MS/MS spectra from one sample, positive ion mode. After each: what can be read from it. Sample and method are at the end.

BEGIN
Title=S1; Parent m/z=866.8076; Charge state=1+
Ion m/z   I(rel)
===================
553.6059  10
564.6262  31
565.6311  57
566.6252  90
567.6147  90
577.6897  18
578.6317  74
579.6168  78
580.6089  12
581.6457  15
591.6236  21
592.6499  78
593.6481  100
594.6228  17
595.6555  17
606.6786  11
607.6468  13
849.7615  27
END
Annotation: Ion formula C54H106NO6+; adduct and structure open. The selected precursor is its M+2 isotope peak. Retention 1723 s.

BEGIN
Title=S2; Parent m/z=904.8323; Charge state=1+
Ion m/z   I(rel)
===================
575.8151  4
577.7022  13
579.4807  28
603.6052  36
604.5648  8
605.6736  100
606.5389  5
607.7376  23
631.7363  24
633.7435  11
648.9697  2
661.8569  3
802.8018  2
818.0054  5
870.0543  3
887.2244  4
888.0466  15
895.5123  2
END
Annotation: Best ion formula, uncertain: C57H110NO6+. Retention 1765 s.

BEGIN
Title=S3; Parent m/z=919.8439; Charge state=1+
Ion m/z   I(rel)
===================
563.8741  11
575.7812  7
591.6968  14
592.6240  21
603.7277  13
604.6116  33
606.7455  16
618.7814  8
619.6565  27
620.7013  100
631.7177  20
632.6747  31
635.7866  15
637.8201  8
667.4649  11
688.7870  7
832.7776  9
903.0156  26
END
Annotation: Best ion formula, uncertain: C57H111N2O6+. Another ion of the same compound would help confirm this. Retention 1749 s.

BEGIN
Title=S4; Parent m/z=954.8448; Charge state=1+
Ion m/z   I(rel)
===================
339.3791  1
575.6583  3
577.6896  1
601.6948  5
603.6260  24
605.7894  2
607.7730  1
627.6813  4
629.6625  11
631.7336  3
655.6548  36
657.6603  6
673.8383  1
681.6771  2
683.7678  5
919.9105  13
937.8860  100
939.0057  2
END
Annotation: Best ion formula, uncertain: C61H112NO6+. A better scan would help confirm this. Some main peaks are unassigned, so the spectrum may be mixed. Retention 1713 s.

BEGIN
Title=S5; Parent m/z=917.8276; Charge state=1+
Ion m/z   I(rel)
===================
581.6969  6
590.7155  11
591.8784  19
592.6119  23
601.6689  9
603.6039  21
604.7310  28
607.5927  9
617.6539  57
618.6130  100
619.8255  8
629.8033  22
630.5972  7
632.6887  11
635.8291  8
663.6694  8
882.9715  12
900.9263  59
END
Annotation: Best ion formula, uncertain: C57H109N2O6+. Another ion of the same compound would help confirm this. Retention 1714 s.

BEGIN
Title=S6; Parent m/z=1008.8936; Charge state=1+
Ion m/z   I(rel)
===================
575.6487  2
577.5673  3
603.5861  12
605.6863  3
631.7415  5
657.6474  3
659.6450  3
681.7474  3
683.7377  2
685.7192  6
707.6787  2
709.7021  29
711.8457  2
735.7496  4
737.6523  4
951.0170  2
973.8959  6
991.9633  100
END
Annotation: Best ion formula, uncertain: C65H118NO6+. Some main peaks are unassigned, so the spectrum may be mixed. Retention 1759 s.

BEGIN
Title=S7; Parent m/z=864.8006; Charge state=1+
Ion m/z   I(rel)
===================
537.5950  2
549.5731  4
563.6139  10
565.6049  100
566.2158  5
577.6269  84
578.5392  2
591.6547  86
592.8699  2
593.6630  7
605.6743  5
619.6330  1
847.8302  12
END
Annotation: Ion formula C54H106NO6+; adduct and structure open. A better scan would help confirm this. Retention 1712 s.

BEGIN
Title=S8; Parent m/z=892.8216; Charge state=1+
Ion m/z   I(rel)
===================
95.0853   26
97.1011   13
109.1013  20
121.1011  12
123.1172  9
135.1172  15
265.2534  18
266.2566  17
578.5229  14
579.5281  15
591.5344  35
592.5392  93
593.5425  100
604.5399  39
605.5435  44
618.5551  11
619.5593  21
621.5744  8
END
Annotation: Best ion formula, uncertain: C56H108NO6+. The selected precursor is its M+2 isotope peak. Retention 1719 s.

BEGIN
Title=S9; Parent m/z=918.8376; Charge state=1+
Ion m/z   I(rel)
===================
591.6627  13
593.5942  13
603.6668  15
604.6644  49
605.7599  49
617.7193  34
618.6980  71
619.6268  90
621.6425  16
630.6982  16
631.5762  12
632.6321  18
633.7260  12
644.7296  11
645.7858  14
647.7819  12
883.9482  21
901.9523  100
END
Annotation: Best ion formula, uncertain: C58H110NO6+. The selected precursor is its M+2 isotope peak. Retention 1725 s.

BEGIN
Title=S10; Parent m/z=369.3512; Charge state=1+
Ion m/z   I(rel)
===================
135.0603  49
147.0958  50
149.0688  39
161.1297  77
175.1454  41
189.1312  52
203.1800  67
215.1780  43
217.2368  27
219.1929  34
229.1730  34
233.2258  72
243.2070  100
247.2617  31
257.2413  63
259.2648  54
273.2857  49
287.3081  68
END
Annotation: Best ion formula, uncertain: C27H45+. A better scan would help confirm this. Some main peaks are unassigned, so the spectrum may be mixed. Retention 1724 s.

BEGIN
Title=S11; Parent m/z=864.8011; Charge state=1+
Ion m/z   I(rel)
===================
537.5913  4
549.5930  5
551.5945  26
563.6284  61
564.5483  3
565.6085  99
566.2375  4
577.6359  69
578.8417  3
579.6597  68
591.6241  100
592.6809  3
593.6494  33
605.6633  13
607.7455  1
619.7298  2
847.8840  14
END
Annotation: Best ion formula, uncertain: C54H106NO6+. Retention 1732 s.

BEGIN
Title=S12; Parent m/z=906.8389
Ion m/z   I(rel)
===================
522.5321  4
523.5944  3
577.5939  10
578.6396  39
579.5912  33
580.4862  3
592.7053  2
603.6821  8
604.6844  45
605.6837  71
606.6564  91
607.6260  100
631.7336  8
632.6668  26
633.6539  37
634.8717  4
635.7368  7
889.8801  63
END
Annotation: Best ion formula, uncertain: C57H110NO6+. The selected precursor is its M+2 isotope peak. Retention 1735 s.

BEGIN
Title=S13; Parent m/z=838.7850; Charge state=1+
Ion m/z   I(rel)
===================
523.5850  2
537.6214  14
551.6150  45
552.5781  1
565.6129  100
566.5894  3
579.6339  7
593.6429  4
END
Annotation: Best ion formula, uncertain: C52H104NO6+. A better scan would help confirm this. Retention 1717 s.

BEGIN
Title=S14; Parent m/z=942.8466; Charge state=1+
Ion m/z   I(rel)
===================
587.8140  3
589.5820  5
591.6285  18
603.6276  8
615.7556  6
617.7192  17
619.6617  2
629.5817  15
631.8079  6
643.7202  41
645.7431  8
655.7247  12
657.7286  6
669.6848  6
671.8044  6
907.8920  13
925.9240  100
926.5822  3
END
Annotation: Best ion formula, uncertain: C60H112NO6+. Some main peaks are unassigned, so the spectrum may be mixed. Retention 1727 s.

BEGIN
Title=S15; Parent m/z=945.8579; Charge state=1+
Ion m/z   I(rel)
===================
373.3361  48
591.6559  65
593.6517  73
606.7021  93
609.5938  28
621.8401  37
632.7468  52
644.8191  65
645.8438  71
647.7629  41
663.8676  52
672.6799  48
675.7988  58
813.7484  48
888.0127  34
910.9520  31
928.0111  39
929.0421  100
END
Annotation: Best ion formula, uncertain: C59H113N2O6+. Another ion of the same compound would help confirm this. Retention 1739 s.

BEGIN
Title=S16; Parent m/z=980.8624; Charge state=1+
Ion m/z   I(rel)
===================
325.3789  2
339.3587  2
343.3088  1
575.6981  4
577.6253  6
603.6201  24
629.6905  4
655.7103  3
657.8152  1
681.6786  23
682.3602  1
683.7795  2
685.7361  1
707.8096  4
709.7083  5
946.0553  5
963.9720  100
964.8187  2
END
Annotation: Best ion formula, uncertain: C63H114NO6+. Some main peaks are unassigned, so the spectrum may be mixed. Retention 1722 s.

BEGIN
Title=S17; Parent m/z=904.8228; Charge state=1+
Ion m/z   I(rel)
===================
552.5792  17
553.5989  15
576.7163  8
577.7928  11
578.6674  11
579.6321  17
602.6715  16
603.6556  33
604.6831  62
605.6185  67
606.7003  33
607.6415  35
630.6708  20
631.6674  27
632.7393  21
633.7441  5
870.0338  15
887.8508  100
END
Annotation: Best ion formula, uncertain: C57H108NO6+. The selected precursor is its M+2 isotope peak. Retention 1721 s.

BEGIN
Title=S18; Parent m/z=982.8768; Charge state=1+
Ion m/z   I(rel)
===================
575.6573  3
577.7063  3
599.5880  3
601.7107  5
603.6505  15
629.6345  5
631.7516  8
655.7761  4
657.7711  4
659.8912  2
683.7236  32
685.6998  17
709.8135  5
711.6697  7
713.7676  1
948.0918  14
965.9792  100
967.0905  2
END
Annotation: Best ion formula, uncertain: C63H116NO6+. A better scan would help confirm this. Some main peaks are unassigned, so the spectrum may be mixed. Retention 1750 s.

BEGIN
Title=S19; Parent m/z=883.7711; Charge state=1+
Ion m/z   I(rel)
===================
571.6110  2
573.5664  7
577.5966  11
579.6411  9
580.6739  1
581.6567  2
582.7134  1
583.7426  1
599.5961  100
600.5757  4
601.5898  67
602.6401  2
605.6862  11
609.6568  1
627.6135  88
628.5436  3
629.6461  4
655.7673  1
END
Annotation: C55H104NaO6+; most likely C55H104O6 as [M+Na]+. No structure assigned. Class: Glycerolipids. A better scan would help confirm this. Retention 1745 s.
Peak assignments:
m/z 599.5961 C38H79O4+

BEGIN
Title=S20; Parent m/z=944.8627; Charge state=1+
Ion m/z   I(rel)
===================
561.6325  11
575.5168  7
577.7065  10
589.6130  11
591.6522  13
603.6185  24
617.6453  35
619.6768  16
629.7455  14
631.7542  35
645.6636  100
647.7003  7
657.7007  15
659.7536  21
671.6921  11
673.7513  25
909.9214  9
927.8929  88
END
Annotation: Best ion formula, uncertain: C60H114NO6+. Retention 1758 s.

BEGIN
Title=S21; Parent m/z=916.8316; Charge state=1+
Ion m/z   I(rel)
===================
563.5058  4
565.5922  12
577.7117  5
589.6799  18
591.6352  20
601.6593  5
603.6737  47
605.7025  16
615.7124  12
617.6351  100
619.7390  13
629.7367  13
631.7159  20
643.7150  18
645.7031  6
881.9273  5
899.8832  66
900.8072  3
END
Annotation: Best ion formula, uncertain: C58H110NO6+. Retention 1728 s.

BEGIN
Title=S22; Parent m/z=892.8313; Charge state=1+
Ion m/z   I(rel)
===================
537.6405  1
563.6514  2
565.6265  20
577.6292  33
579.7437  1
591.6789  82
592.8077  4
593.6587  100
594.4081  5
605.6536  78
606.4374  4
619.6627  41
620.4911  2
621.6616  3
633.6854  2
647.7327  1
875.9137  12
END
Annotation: Best ion formula, uncertain: C56H110NO6+. Retention 1750 s.
Peak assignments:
m/z 565.6265 C39H81O+
m/z 577.6292 C40H81O+
m/z 591.6789 C42H87+
m/z 593.6587 C41H85O+

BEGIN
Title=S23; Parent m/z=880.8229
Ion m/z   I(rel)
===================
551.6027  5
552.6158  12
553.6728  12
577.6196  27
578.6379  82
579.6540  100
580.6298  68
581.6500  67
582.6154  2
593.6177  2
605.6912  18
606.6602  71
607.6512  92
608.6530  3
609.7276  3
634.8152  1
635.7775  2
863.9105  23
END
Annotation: Best ion formula, uncertain: C55H108NO6+. The selected precursor is its M+2 isotope peak. Retention 1739 s.

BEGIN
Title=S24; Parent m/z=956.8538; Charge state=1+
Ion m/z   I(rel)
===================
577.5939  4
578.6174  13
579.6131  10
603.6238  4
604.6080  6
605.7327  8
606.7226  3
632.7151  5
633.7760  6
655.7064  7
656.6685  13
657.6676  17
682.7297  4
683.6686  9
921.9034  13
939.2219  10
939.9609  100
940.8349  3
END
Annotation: Best ion formula, uncertain: C61H112NO6+. The selected precursor is its M+2 isotope peak. Retention 1724 s.

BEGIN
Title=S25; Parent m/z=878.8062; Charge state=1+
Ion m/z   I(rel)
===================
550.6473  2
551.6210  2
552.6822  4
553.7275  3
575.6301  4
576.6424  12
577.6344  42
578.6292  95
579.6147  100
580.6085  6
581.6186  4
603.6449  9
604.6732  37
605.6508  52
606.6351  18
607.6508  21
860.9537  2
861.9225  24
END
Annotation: Ion formula C55H106NO6+; adduct and structure open. The selected precursor is its M+2 isotope peak. Retention 1711 s.

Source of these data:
Species: Homo sapiens
Mass spectrometer: LTQ Orbitrap Velos
Time: 72 h
Dose: 30 uM
Material: cultured cells (lipid extract)
Method: positive ion mode lipidomics, LC-MS/MS
Strain: Huh7 cell line
Data set: A global lipid map defines a network essential for Zika virus replication
Repository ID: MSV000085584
